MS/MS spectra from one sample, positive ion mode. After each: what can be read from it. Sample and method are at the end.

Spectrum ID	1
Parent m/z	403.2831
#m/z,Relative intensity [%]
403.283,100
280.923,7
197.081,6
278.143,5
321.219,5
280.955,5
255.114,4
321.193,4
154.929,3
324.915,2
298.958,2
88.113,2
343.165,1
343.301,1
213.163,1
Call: Tentative composition C23H40NaO4+. Another ion of the same compound would help confirm this. Elutes at 146 s.

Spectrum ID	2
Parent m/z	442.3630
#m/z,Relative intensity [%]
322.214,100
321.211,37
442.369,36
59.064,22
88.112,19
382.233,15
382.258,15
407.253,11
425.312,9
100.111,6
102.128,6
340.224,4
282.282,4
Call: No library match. No confident formula. Low-mass fragments fit 102.128 C6H16N+, 100.111 C6H14N+, 88.112 C5H14N+. Elutes at 146 s.

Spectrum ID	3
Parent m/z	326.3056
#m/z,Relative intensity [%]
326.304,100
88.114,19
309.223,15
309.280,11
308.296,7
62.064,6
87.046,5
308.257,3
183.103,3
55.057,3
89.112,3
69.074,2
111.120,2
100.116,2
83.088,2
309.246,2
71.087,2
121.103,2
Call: Ion formula C20H40NO2+; adduct and structure open. Elutes at 148 s.

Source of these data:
Organism: Mus musculus
Run details: health: control; enos background: +/+; material: retina; genotype: db/m
Title: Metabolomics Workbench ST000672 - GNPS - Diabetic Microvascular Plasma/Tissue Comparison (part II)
